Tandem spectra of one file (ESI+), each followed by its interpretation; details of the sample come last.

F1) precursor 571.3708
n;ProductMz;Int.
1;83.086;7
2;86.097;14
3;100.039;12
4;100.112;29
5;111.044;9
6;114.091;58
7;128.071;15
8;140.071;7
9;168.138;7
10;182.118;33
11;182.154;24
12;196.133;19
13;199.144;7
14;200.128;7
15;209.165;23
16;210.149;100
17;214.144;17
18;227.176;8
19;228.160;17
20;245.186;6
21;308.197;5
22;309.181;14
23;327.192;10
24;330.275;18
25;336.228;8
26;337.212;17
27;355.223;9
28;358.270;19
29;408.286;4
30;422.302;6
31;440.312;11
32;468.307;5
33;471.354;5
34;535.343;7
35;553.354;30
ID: By mass alone: 168.138 C10H18NO+, 140.071 C7H10NO2+, 128.071 C6H10NO2+, 114.091 C6H12NO+, 111.044 C6H7O2+, 100.112 C6H14N+, 100.039 C4H6NO2+, 86.097 C5H12N+, 83.086 C6H11+. Tentative formulas, best first: C28H51N4O8+ 0.49. Retention 5.0 min.

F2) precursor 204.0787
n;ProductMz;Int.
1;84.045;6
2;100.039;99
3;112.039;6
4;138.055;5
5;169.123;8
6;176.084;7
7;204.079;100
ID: By mass alone: 112.039 C5H6NO2+, 100.039 C4H6NO2+, 84.045 C4H6NO+. Tentative formulas, best first: C8H15NO3P+ 0.39. Retention 5.0 min.

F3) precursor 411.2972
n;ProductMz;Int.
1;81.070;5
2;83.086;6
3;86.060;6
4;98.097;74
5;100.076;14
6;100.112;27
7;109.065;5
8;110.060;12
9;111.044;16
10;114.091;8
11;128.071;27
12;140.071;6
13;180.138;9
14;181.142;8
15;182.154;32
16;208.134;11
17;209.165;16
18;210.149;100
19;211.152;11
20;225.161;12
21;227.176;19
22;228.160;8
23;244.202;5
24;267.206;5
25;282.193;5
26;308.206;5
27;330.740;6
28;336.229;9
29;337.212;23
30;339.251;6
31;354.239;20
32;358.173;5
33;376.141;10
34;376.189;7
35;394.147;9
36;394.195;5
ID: By mass alone: 140.071 C7H10NO2+, 128.071 C6H10NO2+, 114.091 C6H12NO+, 111.044 C6H7O2+, 110.060 C6H8NO+, 100.112 C6H14N+, 100.076 C5H10NO+, 98.097 C6H12N+, 86.060 C4H8NO+, 83.086 C6H11+. Tentative formulas, best first: C21H39N4O4+ 0.28. Retention 5.1 min.

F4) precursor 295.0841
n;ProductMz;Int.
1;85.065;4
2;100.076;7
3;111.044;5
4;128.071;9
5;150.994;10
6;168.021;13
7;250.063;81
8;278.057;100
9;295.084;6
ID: Neutral losses: NH3 to 278.057, CH3NO to 250.063. Tentative formulas, best first: C14H16ClN2O3+ 0.53; C13H16N2O4P+ 0.22; C10H16N4NaO3S+ 0.10. The first would be C14H15ClN2O3 as [M+H]+. Under C14H16ClN2O3+: fragment formulas: 278.057 C14H13ClNO3+, 250.063 C13H13ClNO2+, 168.021 C8H7ClNO+, 150.994 C8H4ClO+, 128.071 C6H10NO2+, 111.044 C6H7O2+, 100.076 C5H10NO+, 85.065 C5H9O+. Retention 5.2 min.

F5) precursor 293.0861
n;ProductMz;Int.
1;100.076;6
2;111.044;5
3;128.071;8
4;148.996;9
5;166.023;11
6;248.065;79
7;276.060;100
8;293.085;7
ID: Likely formula C11H21BrN2O2 ([M+H]+, ion C11H22BrN2O2+). Likely class: Fatty Acyls. Retention 5.2 min.
Fragment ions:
  100.076 = C5H10NO+
  111.044 = C6H7O2+
  128.071 = C6H10NO2+
  148.996 = C5H10Br+
  166.023 = C5H13BrN+
  248.065 = C10H19BrNO+ (loss of CH3NO)
  276.060 = C11H19BrNO2+ (loss of NH3)
  293.085 = C11H22BrN2O2+ (precursor)
Chance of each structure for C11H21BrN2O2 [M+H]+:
  0.16 NC(=O)CCCCC(=O)NCCCCCBr (in silico)
  0.84 other

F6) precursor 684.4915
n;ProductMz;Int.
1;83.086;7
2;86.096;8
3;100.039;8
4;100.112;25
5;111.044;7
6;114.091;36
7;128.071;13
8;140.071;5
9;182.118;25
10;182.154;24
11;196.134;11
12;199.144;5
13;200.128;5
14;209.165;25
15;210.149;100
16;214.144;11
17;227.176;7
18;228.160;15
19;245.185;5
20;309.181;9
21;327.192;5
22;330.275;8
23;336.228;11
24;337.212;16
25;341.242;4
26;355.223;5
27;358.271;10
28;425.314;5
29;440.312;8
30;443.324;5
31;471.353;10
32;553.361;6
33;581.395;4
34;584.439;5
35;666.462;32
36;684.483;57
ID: By mass alone: 140.071 C7H10NO2+, 128.071 C6H10NO2+, 114.091 C6H12NO+, 111.044 C6H7O2+, 100.112 C6H14N+, 100.039 C4H6NO2+, 86.096 C5H12N+, 83.086 C6H11+. Retention 5.3 min.

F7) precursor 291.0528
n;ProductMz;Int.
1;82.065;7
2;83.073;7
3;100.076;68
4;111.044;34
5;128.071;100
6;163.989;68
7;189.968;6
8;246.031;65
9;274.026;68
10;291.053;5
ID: Neutral losses: NH3 to 274.026, CH3NO to 246.031. By mass alone: 111.044 C6H7O2+, 82.065 C5H8N+. Tentative formulas, best first: C10H12N4NaO3S+ 0.20; C13H12N2O4P+ 0.18. Retention 5.3 min.

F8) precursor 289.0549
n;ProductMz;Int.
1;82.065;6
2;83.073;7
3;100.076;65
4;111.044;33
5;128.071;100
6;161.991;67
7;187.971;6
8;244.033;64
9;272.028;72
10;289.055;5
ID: Best ion formula, uncertain: C11H18BrN2O2+. Retention 5.3 min.
Fragment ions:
  82.065 = C5H8N+
  100.076 = C5H10NO+
  111.044 = C6H7O2+
  128.071 = C6H10NO2+
  161.991 = C5H9BrN+
  187.971 = C6H7BrNO+
  244.033 = C10H15BrNO+ (loss of CH3NO)
  272.028 = C11H15BrNO2+ (loss of NH3)
  289.055 = C11H18BrN2O2+ (precursor)

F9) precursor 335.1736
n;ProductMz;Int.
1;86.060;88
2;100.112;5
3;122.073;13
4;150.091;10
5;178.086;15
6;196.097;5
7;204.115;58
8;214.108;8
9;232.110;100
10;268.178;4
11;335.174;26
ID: By mass alone: 150.091 C9H12NO+, 86.060 C4H8NO+. Retention 5.4 min.

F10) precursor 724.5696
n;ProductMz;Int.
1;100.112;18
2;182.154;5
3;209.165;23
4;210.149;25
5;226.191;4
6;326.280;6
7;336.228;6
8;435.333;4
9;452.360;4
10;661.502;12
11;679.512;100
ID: Neutral losses: C2H7N to 679.512. By mass alone: 100.112 C6H14N+. Retention 5.4 min.

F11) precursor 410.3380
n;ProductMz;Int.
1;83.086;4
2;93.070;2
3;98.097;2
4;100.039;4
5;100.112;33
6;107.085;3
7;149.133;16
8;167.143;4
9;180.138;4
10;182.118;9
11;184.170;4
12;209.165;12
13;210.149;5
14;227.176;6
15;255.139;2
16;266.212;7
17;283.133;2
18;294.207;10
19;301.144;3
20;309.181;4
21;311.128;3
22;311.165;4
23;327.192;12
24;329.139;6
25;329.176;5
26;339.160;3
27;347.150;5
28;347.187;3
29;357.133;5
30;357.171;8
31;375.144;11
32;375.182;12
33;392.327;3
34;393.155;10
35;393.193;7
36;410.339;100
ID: Best ion formula, uncertain: C23H44N3O3+. Retention 5.6 min.
Fragment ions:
  83.086 = C6H11+
  93.070 = C7H9+
  98.097 = C6H12N+
  100.039 = C4H6NO2+
  100.112 = C6H14N+
  107.085 = C8H11+
  149.133 = C11H17+
  167.143 = C11H19O+
  180.138 = C11H18NO+
  182.118 = C10H16NO2+
  184.170 = C11H22NO+
  209.165 = C12H21N2O+
  210.149 = C12H20NO2+
  227.176 = C12H23N2O2+
  266.212 = C16H28NO2+
  294.207 = C17H28NO3+
  392.327 = C23H42N3O2+ (loss of H2O)
  410.339 = C23H44N3O3+ (precursor)

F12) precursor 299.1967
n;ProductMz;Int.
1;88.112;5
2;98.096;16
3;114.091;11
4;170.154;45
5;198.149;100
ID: Best ion formula, uncertain: C15H27N2O4+. This ion alone may not settle the call. Retention 5.7 min.
Fragment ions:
  88.112 = C5H14N+
  98.096 = C6H12N+
  114.091 = C6H12NO+
  170.154 = C10H20NO+
  198.149 = C11H20NO2+

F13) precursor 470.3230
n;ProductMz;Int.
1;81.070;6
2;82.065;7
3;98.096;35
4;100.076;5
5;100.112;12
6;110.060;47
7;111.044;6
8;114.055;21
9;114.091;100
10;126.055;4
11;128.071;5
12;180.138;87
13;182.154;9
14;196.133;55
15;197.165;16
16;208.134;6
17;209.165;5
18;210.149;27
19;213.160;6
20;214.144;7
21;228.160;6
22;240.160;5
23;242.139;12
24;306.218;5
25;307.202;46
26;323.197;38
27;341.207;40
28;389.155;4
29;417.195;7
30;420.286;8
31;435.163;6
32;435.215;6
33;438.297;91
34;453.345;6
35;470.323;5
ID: Best ion formula, uncertain: C24H44N3O6+. This scan alone may not settle the call. Retention 5.7 min.
Fragment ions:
  81.070 = C6H9+
  82.065 = C5H8N+
  98.096 = C6H12N+
  100.076 = C5H10NO+
  100.112 = C6H14N+
  110.060 = C6H8NO+
  111.044 = C6H7O2+
  114.055 = C5H8NO2+
  114.091 = C6H12NO+
  126.055 = C6H8NO2+
  128.071 = C6H10NO2+
  180.138 = C11H18NO+
  182.154 = C11H20NO+
  196.133 = C11H18NO2+
  197.165 = C11H21N2O+
  208.134 = C12H18NO2+
  209.165 = C12H21N2O+
  210.149 = C12H20NO2+
  213.160 = C11H21N2O2+
  214.144 = C11H20NO3+
  228.160 = C12H22NO3+
  240.160 = C13H22NO3+
  242.139 = C12H20NO4+
  306.218 = C17H28N3O2+
  307.202 = C17H27N2O3+
  323.197 = C17H27N2O4+
  341.207 = C17H29N2O5+
  420.286 = C23H38N3O4+ (loss of CH6O2)
  438.297 = C23H40N3O5+ (loss of CH4O)
  470.323 = C24H44N3O6+ (precursor)

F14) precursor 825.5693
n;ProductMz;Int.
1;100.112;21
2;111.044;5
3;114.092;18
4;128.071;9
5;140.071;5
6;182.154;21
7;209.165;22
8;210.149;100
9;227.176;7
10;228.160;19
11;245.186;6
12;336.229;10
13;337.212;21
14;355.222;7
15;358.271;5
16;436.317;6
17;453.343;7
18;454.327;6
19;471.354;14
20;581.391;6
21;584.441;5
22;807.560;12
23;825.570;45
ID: Neutral losses: H2O to 807.560. By mass alone: 140.071 C7H10NO2+, 128.071 C6H10NO2+, 114.092 C6H12NO+, 111.044 C6H7O2+, 100.112 C6H14N+. Retention 5.8 min.

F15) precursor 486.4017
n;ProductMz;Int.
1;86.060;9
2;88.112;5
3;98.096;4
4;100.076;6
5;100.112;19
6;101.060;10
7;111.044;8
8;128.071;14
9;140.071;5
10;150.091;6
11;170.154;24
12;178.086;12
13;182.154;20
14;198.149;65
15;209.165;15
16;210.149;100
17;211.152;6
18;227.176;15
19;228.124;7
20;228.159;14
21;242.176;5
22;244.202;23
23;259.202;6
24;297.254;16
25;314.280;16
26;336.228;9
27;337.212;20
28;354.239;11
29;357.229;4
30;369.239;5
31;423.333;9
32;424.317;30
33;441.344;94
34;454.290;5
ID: Best ion formula, uncertain: C25H52N5O4+. Retention 5.9 min.
Fragment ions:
  86.060 = C4H8NO+
  88.112 = C5H14N+
  98.096 = C6H12N+
  100.076 = C5H10NO+
  100.112 = C6H14N+
  101.060 = C5H9O2+
  111.044 = C6H7O2+
  128.071 = C6H10NO2+
  140.071 = C7H10NO2+
  150.091 = C9H12NO+
  170.154 = C10H20NO+
  178.086 = C10H12NO2+
  182.154 = C11H20NO+
  198.149 = C11H20NO2+
  209.165 = C12H21N2O+
  210.149 = C12H20NO2+
  227.176 = C12H23N2O2+
  228.159 = C12H22NO3+
  242.176 = C13H24NO3+
  244.202 = C12H26N3O2+
  259.202 = C13H27N2O3+
  297.254 = C17H33N2O2+
  314.280 = C17H36N3O2+
  423.333 = C23H43N4O3+ (loss of C2H9NO)
  441.344 = C23H45N4O4+ (loss of C2H7N)

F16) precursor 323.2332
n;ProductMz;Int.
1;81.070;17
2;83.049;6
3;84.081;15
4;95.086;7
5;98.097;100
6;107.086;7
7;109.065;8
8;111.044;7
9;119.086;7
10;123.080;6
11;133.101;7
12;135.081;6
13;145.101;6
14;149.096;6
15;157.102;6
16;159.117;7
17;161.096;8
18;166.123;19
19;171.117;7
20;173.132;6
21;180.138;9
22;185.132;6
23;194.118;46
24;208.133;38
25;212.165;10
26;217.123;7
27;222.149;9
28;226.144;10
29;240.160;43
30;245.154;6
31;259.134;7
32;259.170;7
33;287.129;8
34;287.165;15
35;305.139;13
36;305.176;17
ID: Best ion formula, uncertain: C18H31N2O3+. This ion alone may not settle the call. Retention 5.9 min.
Fragment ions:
  81.070 = C6H9+
  83.049 = C5H7O+
  84.081 = C5H10N+
  95.086 = C7H11+
  98.097 = C6H12N+
  107.086 = C8H11+
  109.065 = C7H9O+
  111.044 = C6H7O2+
  119.086 = C9H11+
  123.080 = C8H11O+
  133.101 = C10H13+
  135.081 = C9H11O+
  145.101 = C11H13+
  149.096 = C10H13O+
  157.102 = C12H13+
  159.117 = C12H15+
  161.096 = C11H13O+
  166.123 = C10H16NO+
  171.117 = C13H15+
  173.132 = C13H17+
  180.138 = C11H18NO+
  194.118 = C11H16NO2+
  208.133 = C12H18NO2+
  212.165 = C12H22NO2+
  222.149 = C13H20NO2+
  226.144 = C12H20NO3+ (loss of C6H11N)
  240.160 = C13H22NO3+ (loss of C5H9N)
  245.154 = C16H21O2+ (loss of C2H10N2O)
  259.170 = C17H23O2+ (loss of CH8N2O)

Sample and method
Source given for the study: environmental samples
Instrument: Q Exactive
Study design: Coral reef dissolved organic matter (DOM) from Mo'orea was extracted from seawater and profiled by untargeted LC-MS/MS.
Setting: coral reef, Mo'orea
Material: seawater DOM (PPL extract)
Method: Q Exactive LC-MS/MS, PPL extract
Dataset: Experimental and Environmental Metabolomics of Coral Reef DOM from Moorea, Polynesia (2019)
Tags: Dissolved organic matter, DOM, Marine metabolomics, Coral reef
